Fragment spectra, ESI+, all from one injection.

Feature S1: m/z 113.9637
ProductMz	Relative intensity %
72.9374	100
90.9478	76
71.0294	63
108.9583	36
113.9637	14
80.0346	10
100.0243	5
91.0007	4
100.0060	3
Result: Reads as iron adduct ion (FeC2H4NO+). Eluted at 668 s.

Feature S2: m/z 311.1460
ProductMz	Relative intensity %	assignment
311.1458	100	C14H24NaO6+ (precursor)
123.0416	46	C5H8NaO2+
237.1101	38	C11H18NaO4+
270.3143	22
253.1413	20	C12H22NaO4+
123.0804	17	C8H11O+
251.1255	15	C12H20NaO4+
181.0838	14	C8H14NaO3+
109.1011	14	C8H13+
195.0993	13	C9H16NaO3+
137.0581	12	C6H10NaO2+
97.0647	12	C6H9O+
95.0856	12	C7H11+
107.0856	12	C8H11+
93.0698	11	C7H9+
121.1014	11	C9H13+
193.0835	7	C9H14NaO3+
83.0857	7	C6H11+
Result: Likely formula C14H24O6 ([M+Na]+, ion C14H24NaO6+). Eluted at 685 s.

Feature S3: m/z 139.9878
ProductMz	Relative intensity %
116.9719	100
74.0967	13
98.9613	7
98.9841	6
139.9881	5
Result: Reads as inorganic or metal-containing ion. Eluted at 685 s.

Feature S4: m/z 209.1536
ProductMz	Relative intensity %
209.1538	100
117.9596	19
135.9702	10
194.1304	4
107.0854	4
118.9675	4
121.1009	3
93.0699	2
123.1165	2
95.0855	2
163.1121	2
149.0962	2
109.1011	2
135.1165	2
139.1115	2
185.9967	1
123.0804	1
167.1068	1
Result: Likely formula C13H20O2 ([M+H]+, ion C13H21O2+). Eluted at 701 s.

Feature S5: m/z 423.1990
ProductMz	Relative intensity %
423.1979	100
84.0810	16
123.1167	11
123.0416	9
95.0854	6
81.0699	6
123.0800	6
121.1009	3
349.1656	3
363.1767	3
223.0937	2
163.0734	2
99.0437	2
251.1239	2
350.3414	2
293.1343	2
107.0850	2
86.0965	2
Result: By mass alone: 123.1167 C9H15+, 123.0800 C8H11O+, 121.1009 C9H13+, 107.0850 C8H11+, 99.0437 C5H7O2+, 95.0854 C7H11+, 86.0965 C5H12N+, 84.0810 C5H10N+, 81.0699 C6H9+. Eluted at 681 s.

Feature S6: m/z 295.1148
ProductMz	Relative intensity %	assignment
295.1148	100	C13H20NaO6+ (precursor)
249.0546	17
221.0604	17
142.9387	16
237.1096	14	C11H18NaO4+
123.0417	11	C5H8NaO2+
123.0804	10	C8H11O+
109.1013	9	C8H13+
277.2150	9
207.0997	8	C10H16NaO3+
95.0854	8	C7H11+
81.0698	8	C6H9+
133.0648	7	C9H9O+
85.0285	7	C4H5O2+
181.0840	6	C8H14NaO3+
83.0857	6	C6H11+
121.1012	6	C9H13+
221.1160	6
Result: Ion formula probably C13H20NaO6+. This ion alone may not settle the call. Eluted at 685 s.

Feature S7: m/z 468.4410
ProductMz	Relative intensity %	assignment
468.4412	100	C29H58NO3+ (precursor)
368.3524	53	C23H46NO2+
311.2938	51	C20H39O2+
102.0914	25	C5H12NO+
85.0648	8	C5H9O+
84.0809	7	C5H10N+
328.3205	6	C20H42NO2+
81.0699	4	C6H9+
123.1166	4	C9H15+
95.0857	3	C7H11+
83.0854	2	C6H11+
71.0858	2	C5H11+
163.0386	2
85.1012	2
123.0418	1
97.1013	1
412.3791	1
Result: [M+H]+ of C29H57NO3; probably CCCCCCCCCCCCCCCCCC(=O)OCCN1C(C)(C)CC(O)CC1(C)C or a near isomer. Class: Fatty Acyls. Eluted at 700 s.
Chance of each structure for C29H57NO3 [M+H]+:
  CCCCCCCCCCCCCCCCCC(=O)OCCN1C(C)(C)CC(O)CC1(C)C: 0.71
  none of these: 0.29

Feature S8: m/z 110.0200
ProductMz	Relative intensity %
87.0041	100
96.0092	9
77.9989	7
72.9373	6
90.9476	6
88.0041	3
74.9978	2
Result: Reads as magnesium adduct ion (MgC2H4N3O+). Eluted at 688 s.

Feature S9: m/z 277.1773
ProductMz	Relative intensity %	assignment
277.1771	100	C15H26NaO3+ (precursor)
149.0235	9
93.0701	7	C7H9+
107.0856	5	C8H11+
79.0546	5	C6H7+
81.0700	4	C6H9+
123.0804	4	C8H11O+
95.0854	4	C7H11+
97.0648	3	C6H9O+
135.1168	3	C10H15+
121.1011	3	C9H13+
109.1013	3	C8H13+
163.0387	3
105.0700	2	C8H9+
119.0853	2	C9H11+
91.0542	2	C7H7+
235.1701	1	C15H23O2+
189.0882	1	C10H14NaO2+
Result: Ion formula probably C15H26NaO3+. A better scan would help confirm this. Eluted at 661 s.

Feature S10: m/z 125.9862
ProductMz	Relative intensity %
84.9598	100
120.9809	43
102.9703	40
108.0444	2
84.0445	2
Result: Reads as calcium adduct ion (CaC3H4NO2+). Eluted at 672 s.

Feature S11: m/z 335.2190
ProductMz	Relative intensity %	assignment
335.2194	100	C18H32NaO4+ (precursor)
81.0700	9	C6H9+
95.0855	9	C7H11+
109.1014	7	C8H13+
123.0806	6	C8H11O+
93.0700	5	C7H9+
119.0857	4	C9H11+
79.0544	4	C6H7+
107.0854	3	C8H11+
277.1396	3
247.2028	2	C15H28NaO+
135.1167	2	C10H15+
123.1175	2	C9H15+
121.1014	2	C9H13+
145.1019	1	C11H13+
137.0957	1	C9H13O+
247.1294	1
97.0646	1	C6H9O+
Result: Likely formula C18H32O4 ([M+Na]+, ion C18H32NaO4+). Eluted at 702 s.

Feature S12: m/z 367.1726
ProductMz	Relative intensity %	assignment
367.1719	100	C17H28NaO7+ (precursor)
123.0415	36	C5H8NaO2+
123.0805	26	C8H11O+
237.1103	25	C11H18NaO4+
183.1858	20
81.0701	18	C6H9+
95.0854	17	C7H11+
293.2112	15
107.0854	14	C8H11+
121.1012	12	C9H13+
93.0702	7	C7H9+
137.0573	7	C6H10NaO2+
121.0631	7	C6H10NaO+
109.1012	7	C8H13+
309.1309	7	C14H22NaO6+
193.0839	7	C9H14NaO3+
179.0678	6	C8H12NaO3+
265.1407	6	C13H22NaO4+
Result: Likely formula C17H28O7 ([M+Na]+, ion C17H28NaO7+). Eluted at 684 s.

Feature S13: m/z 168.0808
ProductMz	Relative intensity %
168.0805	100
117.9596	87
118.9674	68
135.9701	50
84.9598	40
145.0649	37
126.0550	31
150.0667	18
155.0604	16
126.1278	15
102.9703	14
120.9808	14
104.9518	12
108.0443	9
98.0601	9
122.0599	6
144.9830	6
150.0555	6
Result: No confident match or formula. Eluted at 667 s.

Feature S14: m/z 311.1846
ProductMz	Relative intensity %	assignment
209.1175	100	C12H17O3+
237.1122	84	C13H17O4+
255.1226	16	C13H19O5+
153.0548	14	C8H9O3+
111.0441	11	C6H7O2+
311.1840	10	C17H27O5+ (precursor)
191.1068	8	C12H15O2+
123.0418	7
181.1225	7	C11H17O2+
293.1746	6	C17H25O4+
181.0496	5	C9H9O4+
123.0808	5	C8H11O+
83.0494	3
125.0596	3
83.0856	3
95.0856	3
109.1012	3
163.1119	3
Result: Likely formula C17H26O5 ([M+H]+, ion C17H27O5+). Eluted at 661 s.

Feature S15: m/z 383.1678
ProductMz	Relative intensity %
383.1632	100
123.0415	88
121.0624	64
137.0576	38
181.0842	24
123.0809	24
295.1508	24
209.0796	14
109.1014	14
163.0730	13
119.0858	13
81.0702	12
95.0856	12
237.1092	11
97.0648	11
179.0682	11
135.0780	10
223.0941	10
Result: Losses from the precursor: C6H10O4 to 237.1092. By mass alone: 123.0809 C8H11O+, 119.0858 C9H11+, 109.1014 C8H13+, 97.0648 C6H9O+, 95.0856 C7H11+, 81.0702 C6H9+. Ranked ion formulas (unconfirmed): C17H28NaO8+ (90% of fragment height). Eluted at 695 s.

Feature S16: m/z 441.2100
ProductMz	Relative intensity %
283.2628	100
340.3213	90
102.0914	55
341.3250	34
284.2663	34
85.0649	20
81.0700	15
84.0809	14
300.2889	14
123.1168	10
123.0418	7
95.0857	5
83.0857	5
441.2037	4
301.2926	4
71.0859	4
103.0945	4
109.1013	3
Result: By mass alone: 123.1168 C9H15+, 102.0914 C5H12NO+, 95.0857 C7H11+, 85.0649 C5H9O+, 84.0809 C5H10N+, 81.0700 C6H9+. Eluted at 663 s.

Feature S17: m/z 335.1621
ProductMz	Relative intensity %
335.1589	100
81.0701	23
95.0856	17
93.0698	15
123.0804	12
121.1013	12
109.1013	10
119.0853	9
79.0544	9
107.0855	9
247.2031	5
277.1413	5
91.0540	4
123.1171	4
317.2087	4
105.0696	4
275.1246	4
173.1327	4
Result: By mass alone: 173.1327 C13H17+, 123.1171 C9H15+, 123.0804 C8H11O+, 121.1013 C9H13+, 119.0853 C9H11+, 109.1013 C8H13+, 107.0855 C8H11+, 105.0696 C8H9+, 95.0856 C7H11+, 93.0698 C7H9+, 91.0540 C7H7+, 81.0701 C6H9+, 79.0544 C6H7+. Eluted at 688 s.

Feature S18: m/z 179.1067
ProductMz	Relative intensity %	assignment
179.1068	100	C11H15O2+ (precursor)
151.0755	30	C9H11O2+
120.0527	29
137.0962	26	C9H13O+
91.0543	15	C7H7+
119.0493	14	C8H7O+
92.0576	13
83.0493	11	C5H7O+
105.0699	9	C8H9+
133.1015	8	C10H13+
161.0963	8	C11H13O+
155.9749	7
95.0857	7	C7H11+
121.1013	6	C9H13+
109.0646	6	C7H9O+
161.1333	5
132.9592	5
123.0804	5	C8H11O+
Result: Likely formula C11H14O2 ([M+H]+, ion C11H15O2+). Eluted at 669 s.

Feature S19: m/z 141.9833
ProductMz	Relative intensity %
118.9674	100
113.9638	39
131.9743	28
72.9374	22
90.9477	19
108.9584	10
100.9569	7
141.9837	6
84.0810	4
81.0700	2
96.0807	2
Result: Reads as inorganic or metal-containing ion. Eluted at 672 s.

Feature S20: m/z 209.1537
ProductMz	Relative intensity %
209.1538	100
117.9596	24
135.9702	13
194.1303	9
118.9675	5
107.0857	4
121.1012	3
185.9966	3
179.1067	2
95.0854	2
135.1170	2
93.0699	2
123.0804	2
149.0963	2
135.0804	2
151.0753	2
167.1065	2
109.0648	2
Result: Likely formula C13H20O2 ([M+H]+, ion C13H21O2+). Eluted at 671 s.

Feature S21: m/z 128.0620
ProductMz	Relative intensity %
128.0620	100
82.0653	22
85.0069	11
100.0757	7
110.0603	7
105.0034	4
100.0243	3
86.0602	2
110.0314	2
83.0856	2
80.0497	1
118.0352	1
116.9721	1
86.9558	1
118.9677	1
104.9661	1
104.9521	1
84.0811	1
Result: Unknown. Eluted at 677 s.

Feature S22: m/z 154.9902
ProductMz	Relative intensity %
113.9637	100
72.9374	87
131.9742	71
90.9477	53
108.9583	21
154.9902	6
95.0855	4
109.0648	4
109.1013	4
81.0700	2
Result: Reads as inorganic or metal-containing ion. Eluted at 699 s.

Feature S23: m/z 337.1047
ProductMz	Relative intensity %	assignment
337.1055	100	C18H18NaO5+ (precursor)
95.0856	42	C7H11+
81.0701	34	C6H9+
109.1012	28	C8H13+
83.0858	18	C6H11+
123.0805	15	C8H11O+
97.1012	13	C7H13+
93.0700	13	C7H9+
319.3004	13
183.0414	12	C10H8NaO2+
107.0857	12	C8H11+
123.1170	12
142.9384	11
121.1011	11	C9H13+
249.1106	10
124.0759	10
193.0845	10
119.0859	9	C9H11+
Result: Likely formula C18H18O5 ([M+Na]+, ion C18H18NaO5+). Eluted at 700 s.

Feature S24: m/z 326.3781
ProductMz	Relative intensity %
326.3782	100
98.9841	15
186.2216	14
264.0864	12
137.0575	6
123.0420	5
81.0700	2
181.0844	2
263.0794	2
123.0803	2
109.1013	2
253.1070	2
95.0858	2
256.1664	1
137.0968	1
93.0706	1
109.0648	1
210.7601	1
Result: Ion formula probably C22H48N+. Eluted at 666 s.

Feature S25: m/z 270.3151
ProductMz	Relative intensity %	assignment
270.3153	100	C18H40N+ (precursor)
71.0858	19	C5H11+
225.1600	18
85.1013	15	C6H13+
196.1411	8
168.1023	4
207.1500	4
110.1046	1
107.0855	1
123.0429	1
81.0700	1
98.0598	1
150.1356	1
135.0812	1
145.0765	1
95.0490	1
83.0859	1	C6H11+
113.9632	1
Result: Composition C18H40N+; not identified further. Class: Organonitrogen compounds. A better scan would help confirm this. Eluted at 689 s.

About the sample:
Acquired on: Q Exactive
Method: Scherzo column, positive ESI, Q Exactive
Run type: blank
Dataset: Tomato Endophyte Positive Mode
Accession: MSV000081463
